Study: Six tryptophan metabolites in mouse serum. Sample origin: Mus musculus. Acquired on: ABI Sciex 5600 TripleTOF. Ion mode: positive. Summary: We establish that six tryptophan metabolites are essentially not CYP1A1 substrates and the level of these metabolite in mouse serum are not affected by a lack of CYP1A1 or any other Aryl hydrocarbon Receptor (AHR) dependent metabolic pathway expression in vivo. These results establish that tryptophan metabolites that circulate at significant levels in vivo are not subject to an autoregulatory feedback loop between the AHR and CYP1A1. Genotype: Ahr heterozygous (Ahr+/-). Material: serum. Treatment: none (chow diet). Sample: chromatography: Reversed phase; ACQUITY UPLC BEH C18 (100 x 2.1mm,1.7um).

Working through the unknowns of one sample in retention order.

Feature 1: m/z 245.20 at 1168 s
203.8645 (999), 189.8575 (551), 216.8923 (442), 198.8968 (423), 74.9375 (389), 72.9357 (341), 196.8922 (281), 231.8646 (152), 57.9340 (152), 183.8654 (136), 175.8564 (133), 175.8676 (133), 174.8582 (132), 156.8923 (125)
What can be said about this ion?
Reads as inorganic or metal-containing ion. A better scan would help confirm this.

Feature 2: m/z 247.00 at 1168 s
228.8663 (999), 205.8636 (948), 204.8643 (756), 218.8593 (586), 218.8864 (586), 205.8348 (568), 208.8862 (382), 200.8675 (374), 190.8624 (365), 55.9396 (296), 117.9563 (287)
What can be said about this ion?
Reads as inorganic or metal-containing ion. A better scan would help confirm this.

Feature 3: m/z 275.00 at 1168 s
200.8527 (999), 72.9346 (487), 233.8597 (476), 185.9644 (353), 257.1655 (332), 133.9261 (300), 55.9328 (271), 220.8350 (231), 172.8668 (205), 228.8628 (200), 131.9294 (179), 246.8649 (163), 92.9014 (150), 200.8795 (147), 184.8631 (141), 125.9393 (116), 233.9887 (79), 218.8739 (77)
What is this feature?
Reads as inorganic or metal-containing ion. A better scan would help confirm this.

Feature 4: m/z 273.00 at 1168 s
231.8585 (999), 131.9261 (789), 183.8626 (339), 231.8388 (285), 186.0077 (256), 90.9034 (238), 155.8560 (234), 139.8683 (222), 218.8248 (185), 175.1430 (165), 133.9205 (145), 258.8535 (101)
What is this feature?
Reads as inorganic or metal-containing ion. A better scan would help confirm this.

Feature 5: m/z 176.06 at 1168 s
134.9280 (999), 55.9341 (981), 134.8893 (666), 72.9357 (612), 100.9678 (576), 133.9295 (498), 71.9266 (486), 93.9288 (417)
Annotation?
Reads as inorganic or metal-containing ion. A better scan would help confirm this.

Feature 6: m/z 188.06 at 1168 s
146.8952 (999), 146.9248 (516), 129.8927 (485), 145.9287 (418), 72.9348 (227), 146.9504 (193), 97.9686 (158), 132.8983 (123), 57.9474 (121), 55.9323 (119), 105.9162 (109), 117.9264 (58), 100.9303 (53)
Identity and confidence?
Reads as inorganic or metal-containing ion. A better scan would help confirm this.

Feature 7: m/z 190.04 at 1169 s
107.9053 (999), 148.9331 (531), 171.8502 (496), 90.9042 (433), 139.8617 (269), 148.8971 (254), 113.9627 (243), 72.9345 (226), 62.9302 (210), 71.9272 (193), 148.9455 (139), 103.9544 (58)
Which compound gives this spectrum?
Reads as inorganic or metal-containing ion.

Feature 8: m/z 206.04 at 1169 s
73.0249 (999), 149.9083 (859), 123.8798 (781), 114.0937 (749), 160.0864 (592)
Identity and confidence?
Reads as inorganic or metal-containing ion. A better scan would help confirm this.

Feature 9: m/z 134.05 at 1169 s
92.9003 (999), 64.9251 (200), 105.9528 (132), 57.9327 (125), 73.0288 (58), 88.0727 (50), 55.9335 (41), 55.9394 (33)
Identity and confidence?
Reads as inorganic or metal-containing ion.

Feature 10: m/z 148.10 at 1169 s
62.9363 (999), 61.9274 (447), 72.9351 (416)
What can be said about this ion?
Reads as inorganic or metal-containing ion. A better scan would help confirm this.

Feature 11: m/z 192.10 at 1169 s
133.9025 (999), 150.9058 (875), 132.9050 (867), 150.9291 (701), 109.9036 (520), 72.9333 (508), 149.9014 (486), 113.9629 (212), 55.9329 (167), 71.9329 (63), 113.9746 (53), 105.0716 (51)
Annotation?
Reads as inorganic or metal-containing ion.

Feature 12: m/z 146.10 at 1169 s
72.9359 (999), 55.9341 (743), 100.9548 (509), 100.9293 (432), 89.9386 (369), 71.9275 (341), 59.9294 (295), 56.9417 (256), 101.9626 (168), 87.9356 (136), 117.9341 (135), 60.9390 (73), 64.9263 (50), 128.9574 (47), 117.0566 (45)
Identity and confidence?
Reads as inorganic or metal-containing ion.

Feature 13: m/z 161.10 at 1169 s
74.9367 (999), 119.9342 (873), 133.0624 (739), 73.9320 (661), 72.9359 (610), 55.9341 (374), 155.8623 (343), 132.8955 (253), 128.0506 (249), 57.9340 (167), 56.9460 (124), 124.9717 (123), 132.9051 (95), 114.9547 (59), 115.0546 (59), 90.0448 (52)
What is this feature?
Reads as inorganic or metal-containing ion. A better scan would help confirm this.

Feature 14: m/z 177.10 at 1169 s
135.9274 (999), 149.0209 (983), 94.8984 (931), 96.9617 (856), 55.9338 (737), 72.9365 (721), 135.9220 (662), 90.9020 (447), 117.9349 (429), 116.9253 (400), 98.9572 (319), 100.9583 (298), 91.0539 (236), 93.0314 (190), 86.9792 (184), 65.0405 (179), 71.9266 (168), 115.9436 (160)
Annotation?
Reads as inorganic or metal-containing ion. A better scan would help confirm this.

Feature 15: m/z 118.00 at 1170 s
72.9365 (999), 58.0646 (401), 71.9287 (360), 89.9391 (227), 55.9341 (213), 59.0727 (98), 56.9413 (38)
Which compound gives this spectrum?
Reads as inorganic or metal-containing ion.

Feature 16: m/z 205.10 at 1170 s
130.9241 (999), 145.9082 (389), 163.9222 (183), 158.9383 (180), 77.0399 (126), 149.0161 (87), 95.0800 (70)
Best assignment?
Reads as inorganic or metal-containing ion. A better scan would help confirm this.

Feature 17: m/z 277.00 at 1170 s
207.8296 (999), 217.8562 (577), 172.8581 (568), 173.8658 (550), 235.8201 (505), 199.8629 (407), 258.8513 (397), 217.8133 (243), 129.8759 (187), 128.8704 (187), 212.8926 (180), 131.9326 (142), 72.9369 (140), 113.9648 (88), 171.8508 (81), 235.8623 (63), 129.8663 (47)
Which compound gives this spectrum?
Reads as inorganic or metal-containing ion. A better scan would help confirm this.

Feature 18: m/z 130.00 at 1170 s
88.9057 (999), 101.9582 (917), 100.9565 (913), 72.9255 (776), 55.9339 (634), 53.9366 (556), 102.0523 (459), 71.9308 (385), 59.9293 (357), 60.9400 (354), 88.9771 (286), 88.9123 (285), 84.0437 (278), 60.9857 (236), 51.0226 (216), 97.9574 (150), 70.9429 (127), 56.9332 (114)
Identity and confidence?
Reads as inorganic or metal-containing ion. A better scan would help confirm this.

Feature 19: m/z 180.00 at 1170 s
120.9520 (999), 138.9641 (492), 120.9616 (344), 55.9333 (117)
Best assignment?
Reads as inorganic or metal-containing ion. A better scan would help confirm this.

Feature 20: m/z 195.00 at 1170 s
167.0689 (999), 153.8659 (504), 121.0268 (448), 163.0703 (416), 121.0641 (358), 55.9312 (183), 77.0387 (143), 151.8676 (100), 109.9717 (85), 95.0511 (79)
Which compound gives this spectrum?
Reads as inorganic or metal-containing ion. A better scan would help confirm this.

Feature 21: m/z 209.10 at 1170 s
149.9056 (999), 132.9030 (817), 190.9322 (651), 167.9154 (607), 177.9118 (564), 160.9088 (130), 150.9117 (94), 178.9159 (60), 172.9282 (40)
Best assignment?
Reads as inorganic or metal-containing ion.

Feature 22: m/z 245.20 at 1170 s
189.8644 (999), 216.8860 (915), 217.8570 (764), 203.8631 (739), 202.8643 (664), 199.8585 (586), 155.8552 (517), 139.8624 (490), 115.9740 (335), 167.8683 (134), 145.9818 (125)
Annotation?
Reads as inorganic or metal-containing ion. A better scan would help confirm this.

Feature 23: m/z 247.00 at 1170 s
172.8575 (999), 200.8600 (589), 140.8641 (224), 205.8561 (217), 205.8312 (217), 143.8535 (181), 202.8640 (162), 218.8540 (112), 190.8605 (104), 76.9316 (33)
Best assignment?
Reads as inorganic or metal-containing ion.

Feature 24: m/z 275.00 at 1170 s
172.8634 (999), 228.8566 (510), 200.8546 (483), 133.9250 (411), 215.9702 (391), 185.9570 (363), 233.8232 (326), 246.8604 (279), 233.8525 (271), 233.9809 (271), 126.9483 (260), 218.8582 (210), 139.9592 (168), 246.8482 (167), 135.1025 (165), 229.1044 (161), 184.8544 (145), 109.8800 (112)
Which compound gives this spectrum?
Reads as inorganic or metal-containing ion. A better scan would help confirm this.

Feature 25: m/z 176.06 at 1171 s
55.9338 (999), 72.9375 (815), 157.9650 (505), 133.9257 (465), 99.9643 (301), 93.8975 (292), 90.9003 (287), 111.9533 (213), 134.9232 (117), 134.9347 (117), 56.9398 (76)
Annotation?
Reads as inorganic or metal-containing ion. A better scan would help confirm this.
